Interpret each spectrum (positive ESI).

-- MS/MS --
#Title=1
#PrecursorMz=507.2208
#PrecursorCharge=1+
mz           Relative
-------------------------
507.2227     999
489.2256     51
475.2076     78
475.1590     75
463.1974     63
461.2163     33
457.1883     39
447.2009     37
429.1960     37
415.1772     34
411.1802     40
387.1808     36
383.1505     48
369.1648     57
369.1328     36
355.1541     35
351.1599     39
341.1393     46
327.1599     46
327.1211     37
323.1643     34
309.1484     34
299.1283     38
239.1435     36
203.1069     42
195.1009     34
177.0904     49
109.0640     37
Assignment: Best ion formula, uncertain: C26H35O10+. A better scan would help confirm this. tR 428 s.

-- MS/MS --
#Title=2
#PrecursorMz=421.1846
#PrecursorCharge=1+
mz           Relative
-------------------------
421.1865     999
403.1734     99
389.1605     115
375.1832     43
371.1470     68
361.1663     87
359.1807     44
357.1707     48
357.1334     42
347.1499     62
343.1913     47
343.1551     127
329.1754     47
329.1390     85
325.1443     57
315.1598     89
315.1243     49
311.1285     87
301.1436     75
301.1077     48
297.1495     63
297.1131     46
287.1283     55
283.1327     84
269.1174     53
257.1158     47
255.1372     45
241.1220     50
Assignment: Losses from the precursor: H2O to 403.1734, C6H12O6 to 241.1220. tR 429 s.

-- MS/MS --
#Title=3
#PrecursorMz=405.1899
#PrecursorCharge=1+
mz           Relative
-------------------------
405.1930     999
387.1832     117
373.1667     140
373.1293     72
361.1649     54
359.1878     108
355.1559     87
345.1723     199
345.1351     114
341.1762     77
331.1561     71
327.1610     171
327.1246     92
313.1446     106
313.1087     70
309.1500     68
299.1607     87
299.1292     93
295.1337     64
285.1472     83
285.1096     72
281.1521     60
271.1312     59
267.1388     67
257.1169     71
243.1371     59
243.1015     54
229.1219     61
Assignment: Losses from the precursor: C6H10O5 to 243.1371. tR 432 s.

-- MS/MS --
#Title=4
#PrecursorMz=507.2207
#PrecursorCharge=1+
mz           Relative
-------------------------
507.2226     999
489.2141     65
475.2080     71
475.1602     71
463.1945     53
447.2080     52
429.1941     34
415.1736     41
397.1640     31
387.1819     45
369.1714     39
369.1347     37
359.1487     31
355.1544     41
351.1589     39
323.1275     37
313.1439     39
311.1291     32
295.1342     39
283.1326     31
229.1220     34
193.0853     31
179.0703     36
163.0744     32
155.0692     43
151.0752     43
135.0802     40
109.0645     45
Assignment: Best ion formula, uncertain: C26H35O10+. A better scan would help confirm this. tR 433 s.

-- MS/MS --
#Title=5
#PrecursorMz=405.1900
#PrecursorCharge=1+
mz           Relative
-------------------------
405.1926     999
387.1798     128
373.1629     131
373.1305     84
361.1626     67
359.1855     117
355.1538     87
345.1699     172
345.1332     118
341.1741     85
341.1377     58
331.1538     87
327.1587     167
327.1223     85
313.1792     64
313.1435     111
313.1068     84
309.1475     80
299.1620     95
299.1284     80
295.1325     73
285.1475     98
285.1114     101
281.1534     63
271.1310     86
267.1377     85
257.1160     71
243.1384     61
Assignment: Losses from the precursor: CH4O to 373.1629, CH2O2 + H2O to 341.1741. tR 435 s.

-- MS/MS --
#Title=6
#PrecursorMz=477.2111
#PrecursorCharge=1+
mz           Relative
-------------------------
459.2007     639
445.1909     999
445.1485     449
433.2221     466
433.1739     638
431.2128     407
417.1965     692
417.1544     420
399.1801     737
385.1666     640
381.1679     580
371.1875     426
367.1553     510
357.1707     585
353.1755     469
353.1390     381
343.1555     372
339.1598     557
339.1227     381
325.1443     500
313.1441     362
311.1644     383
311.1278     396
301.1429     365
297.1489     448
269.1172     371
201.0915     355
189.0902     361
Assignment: The ion is C25H33O9+. A better scan would help confirm this. tR 437 s.

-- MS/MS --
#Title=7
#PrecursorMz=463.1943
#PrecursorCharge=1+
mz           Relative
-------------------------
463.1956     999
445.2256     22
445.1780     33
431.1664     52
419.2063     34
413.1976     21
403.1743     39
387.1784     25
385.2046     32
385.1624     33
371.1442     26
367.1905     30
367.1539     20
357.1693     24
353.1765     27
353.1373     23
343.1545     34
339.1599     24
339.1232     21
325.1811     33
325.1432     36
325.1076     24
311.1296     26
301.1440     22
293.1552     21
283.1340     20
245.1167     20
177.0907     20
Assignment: Best ion formula, uncertain: C24H31O9+. A better scan would help confirm this. tR 452 s.

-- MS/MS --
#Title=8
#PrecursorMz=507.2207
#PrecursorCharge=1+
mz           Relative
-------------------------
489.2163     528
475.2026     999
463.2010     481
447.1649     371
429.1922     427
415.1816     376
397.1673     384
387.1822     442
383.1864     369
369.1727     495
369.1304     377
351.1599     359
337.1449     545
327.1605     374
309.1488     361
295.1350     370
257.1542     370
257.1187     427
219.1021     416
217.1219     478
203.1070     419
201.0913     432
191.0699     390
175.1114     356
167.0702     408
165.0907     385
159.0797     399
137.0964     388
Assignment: Best ion formula, uncertain: C26H35O10+. A better scan would help confirm this. tR 456 s.

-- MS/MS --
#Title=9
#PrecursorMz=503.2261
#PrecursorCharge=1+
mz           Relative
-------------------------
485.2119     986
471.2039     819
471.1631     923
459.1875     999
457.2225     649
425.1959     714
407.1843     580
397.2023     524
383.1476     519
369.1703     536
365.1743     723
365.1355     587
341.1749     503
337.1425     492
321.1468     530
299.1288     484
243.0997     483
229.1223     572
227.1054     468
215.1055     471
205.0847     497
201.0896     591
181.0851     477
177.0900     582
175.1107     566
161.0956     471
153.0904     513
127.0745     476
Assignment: Best ion formula, uncertain: C27H35O9+. A better scan would help confirm this. Confidence 0.82. tR 456 s.
Ranked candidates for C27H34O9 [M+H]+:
- COC(=O)CC1C(C)(C)C2OC34CC2C(=O)C1(C)C3(O)CCC1(C)C(c2ccoc2)OC(=O)CC14O, p=10%
- COC(=O)C(O)C1C(C)(C)C2OC34CC2C(=O)C1(C)C3CCC1(C)C(c2ccoc2)OC(=O)CC14O, p=4%
- other, p=86%
Peaks:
- m/z 127.0745 C7H11O2+
- m/z 153.0904 C9H13O2+
- m/z 161.0956 C11H13O+
- m/z 175.1107 C12H15O+
- m/z 177.0900 C11H13O2+
- m/z 181.0851 C10H13O3+
- m/z 201.0896 C13H13O2+
- m/z 205.0847 C12H13O3+
- m/z 215.1055 C14H15O2+
- m/z 227.1054 C15H15O2+
- m/z 229.1223 C15H17O2+
- m/z 243.0997 C15H15O3+
- m/z 321.1468 C21H21O3+
- m/z 337.1425 C21H21O4+
- m/z 383.1476 C22H23O6+
- m/z 407.1843 C25H27O5+ loss of C2H8O4

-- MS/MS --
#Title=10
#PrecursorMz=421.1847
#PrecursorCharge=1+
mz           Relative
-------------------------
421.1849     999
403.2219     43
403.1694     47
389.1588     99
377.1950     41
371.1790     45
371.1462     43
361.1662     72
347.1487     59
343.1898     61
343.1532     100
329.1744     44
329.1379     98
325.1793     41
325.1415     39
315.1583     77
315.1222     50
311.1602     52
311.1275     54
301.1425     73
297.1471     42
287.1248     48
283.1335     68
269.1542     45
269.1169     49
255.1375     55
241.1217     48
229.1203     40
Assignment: Ion C22H29O8+, likely [M+H]+ of C22H28O8; structure open. Confidence 0.82. tR 465 s.
Peaks:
- m/z 241.1217 C16H17O2+
- m/z 255.1375 C17H19O2+
- m/z 269.1169 C17H17O3+
- m/z 297.1471 C19H21O3+
- m/z 301.1425 C18H21O4+
- m/z 315.1222 C18H19O5+
- m/z 315.1583 C19H23O4+
- m/z 325.1415 C20H21O4+ loss of C2H8O4
- m/z 325.1793 C21H25O3+ loss of CH4O5
- m/z 329.1379 C19H21O5+ loss of C3H8O3
- m/z 343.1532 C20H23O5+ loss of C2H6O3
- m/z 343.1898 C21H27O4+ loss of CH2O4
- m/z 377.1950 C21H29O6+ loss of CO2
- m/z 389.1588 C21H25O7+ loss of CH4O
- m/z 421.1849 C22H29O8+ precursor

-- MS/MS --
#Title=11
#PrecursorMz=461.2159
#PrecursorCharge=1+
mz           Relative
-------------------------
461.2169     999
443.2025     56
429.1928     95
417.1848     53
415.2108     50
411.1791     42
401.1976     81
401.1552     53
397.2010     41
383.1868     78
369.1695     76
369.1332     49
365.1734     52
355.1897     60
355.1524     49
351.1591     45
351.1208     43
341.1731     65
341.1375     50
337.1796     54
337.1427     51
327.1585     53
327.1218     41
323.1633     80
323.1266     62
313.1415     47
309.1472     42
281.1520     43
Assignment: Best ion formula, uncertain: C25H33O8+. tR 466 s.

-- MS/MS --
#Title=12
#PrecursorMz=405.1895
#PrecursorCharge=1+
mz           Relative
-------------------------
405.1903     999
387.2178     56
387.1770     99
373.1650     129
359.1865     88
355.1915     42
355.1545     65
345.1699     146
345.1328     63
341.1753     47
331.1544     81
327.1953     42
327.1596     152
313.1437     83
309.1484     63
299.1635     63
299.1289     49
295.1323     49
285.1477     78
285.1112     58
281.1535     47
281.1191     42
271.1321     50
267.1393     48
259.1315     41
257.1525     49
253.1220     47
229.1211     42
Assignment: Best ion formula, uncertain: C22H29O7+. This spectrum alone may not be enough to confirm it. tR 474 s.

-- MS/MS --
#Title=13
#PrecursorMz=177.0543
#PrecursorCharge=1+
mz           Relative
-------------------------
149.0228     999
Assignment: [M+H-H2O]+ of C10H10O4; best candidate, uncertain: Monoethyl phthalate, CCOC(=O)c1ccccc1C(=O)O. Confidence 0.57. tR 476 s.
Ranked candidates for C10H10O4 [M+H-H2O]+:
- Monoethyl phthalate, CCOC(=O)c1ccccc1C(=O)O, p=57%
- other, p=43%
Peaks:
- m/z 149.0228 C8H5O3+ loss of C2H4

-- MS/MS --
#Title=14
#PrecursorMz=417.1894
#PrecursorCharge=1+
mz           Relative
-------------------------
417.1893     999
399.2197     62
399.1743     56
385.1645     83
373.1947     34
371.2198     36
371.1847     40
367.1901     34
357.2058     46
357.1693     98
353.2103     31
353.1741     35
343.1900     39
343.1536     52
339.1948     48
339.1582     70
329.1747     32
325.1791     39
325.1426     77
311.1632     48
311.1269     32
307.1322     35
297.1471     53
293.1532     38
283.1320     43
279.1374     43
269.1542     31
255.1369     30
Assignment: Best ion formula, uncertain: C23H29O7+. A better scan would help confirm this. Confidence 0.69. tR 477 s.
Peaks:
- m/z 255.1369 C17H19O2+
- m/z 279.1374 C19H19O2+
- m/z 283.1320 C18H19O3+
- m/z 293.1532 C20H21O2+
- m/z 297.1471 C19H21O3+
- m/z 307.1322 C20H19O3+
- m/z 311.1269 C19H19O4+
- m/z 311.1632 C20H23O3+
- m/z 325.1426 C20H21O4+ loss of C3H8O3
- m/z 325.1791 C21H25O3+ loss of C2H4O4
- m/z 339.1582 C21H23O4+ loss of C2H6O3
- m/z 339.1948 C22H27O3+ loss of CH2O4
- m/z 353.1741 C22H25O4+ loss of CH2O2 + H2O
- m/z 371.1847 C22H27O5+ loss of CH2O2
- m/z 417.1893 C23H29O7+ precursor

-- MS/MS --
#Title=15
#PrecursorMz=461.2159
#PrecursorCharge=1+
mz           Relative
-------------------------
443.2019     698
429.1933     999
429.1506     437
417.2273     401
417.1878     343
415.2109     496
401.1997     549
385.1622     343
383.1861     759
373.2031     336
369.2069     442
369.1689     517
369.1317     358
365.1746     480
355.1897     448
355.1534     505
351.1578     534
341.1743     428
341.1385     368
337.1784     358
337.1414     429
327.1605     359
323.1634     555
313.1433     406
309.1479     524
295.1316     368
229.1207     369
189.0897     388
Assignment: Best ion formula, uncertain: C25H33O8+. Confidence 0.61. tR 478 s.
Peaks:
- m/z 189.0897 C12H13O2+
- m/z 229.1207 C15H17O2+
- m/z 295.1316 C19H19O3+
- m/z 309.1479 C20H21O3+
- m/z 323.1634 C21H23O3+
- m/z 337.1784 C22H25O3+
- m/z 341.1743 C21H25O4+
- m/z 351.1578 C22H23O4+
- m/z 355.1534 C21H23O5+
- m/z 355.1897 C22H27O4+
- m/z 369.1689 C22H25O5+ loss of C3H8O3
- m/z 385.1622 C22H25O6+ loss of C3H8O2
- m/z 415.2109 C24H31O6+ loss of CH2O2
- m/z 417.1878 C23H29O7+ loss of C2H4O

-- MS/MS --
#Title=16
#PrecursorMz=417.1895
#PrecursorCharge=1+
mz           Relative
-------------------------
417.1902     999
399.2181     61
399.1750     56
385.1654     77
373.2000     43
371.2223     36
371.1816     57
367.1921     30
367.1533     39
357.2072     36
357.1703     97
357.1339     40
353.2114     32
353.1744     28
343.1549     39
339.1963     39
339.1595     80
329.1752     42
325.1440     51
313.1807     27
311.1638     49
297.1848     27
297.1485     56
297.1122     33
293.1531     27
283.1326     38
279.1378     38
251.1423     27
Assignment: Best ion formula, uncertain: C23H29O7+. A better scan would help confirm this. tR 480 s.

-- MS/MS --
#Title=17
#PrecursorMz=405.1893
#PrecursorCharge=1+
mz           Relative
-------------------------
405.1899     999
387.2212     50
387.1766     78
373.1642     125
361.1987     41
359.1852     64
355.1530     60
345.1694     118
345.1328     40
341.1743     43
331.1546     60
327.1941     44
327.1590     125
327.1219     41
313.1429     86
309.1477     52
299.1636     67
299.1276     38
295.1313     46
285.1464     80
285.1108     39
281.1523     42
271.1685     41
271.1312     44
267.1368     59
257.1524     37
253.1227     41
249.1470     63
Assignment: Ion C22H29O7+, likely [M+H]+ of C22H28O7; structure open. Confidence 0.89. tR 483 s.
Peaks:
- m/z 249.1470 C15H21O3+
- m/z 257.1524 C17H21O2+
- m/z 267.1368 C18H19O2+
- m/z 271.1312 C17H19O3+
- m/z 271.1685 C18H23O2+
- m/z 281.1523 C19H21O2+
- m/z 285.1108 C17H17O4+
- m/z 285.1464 C18H21O3+
- m/z 295.1313 C19H19O3+
- m/z 299.1636 C19H23O3+
- m/z 309.1477 C20H21O3+ loss of C2H8O4
- m/z 313.1429 C19H21O4+ loss of C3H8O3
- m/z 327.1219 C19H19O5+ loss of C3H10O2
- m/z 327.1941 C21H27O3+ loss of CH2O4
- m/z 341.1743 C21H25O4+ loss of CH2O2 + H2O
- m/z 345.1328 C19H21O6+ loss of C3H8O
- m/z 355.1530 C21H23O5+ loss of CH6O2
- m/z 361.1987 C21H29O5+ loss of CO2
- m/z 405.1899 C22H29O7+ precursor

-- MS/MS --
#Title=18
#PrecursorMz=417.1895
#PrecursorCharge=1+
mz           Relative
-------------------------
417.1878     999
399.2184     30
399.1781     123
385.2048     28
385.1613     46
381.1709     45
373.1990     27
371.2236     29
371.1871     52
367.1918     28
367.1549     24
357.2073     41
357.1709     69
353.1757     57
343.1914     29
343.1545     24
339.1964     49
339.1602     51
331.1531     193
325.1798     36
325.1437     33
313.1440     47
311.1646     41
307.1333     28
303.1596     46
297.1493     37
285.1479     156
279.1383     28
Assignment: Losses from the precursor: H2O to 399.1781, CH4O to 385.1613, CO2 to 373.1990, C5H8O4 to 285.1479. tR 500 s.

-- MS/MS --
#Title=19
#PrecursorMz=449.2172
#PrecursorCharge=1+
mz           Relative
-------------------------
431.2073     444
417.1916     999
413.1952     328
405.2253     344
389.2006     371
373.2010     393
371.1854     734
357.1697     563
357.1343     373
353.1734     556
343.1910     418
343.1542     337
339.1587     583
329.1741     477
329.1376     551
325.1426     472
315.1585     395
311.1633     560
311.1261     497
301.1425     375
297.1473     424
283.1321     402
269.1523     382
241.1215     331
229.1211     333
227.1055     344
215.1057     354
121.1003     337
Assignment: Best ion formula, uncertain: C24H33O8+. Confidence 0.51. tR 503 s.
Peaks:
- m/z 121.1003 C9H13+
- m/z 215.1057 C14H15O2+
- m/z 227.1055 C15H15O2+
- m/z 229.1211 C15H17O2+
- m/z 241.1215 C16H17O2+
- m/z 269.1523 C18H21O2+
- m/z 283.1321 C18H19O3+
- m/z 297.1473 C19H21O3+
- m/z 301.1425 C18H21O4+
- m/z 311.1633 C20H23O3+
- m/z 315.1585 C19H23O4+
- m/z 329.1376 C19H21O5+
- m/z 329.1741 C20H25O4+
- m/z 339.1587 C21H23O4+
- m/z 353.1734 C22H25O4+ loss of C2H8O4
- m/z 405.2253 C23H33O6+ loss of CO2
- m/z 413.1952 C24H29O6+ loss of 2 H2O

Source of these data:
Source given for the study: environmental samples
Mass spectrometer: Q Exactive
Run details: setting: California Current Ecosystem, deep water (>500 m); material: deep seawater dissolved organic matter
Study: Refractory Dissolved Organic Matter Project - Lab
Keywords: dissolved organic matter
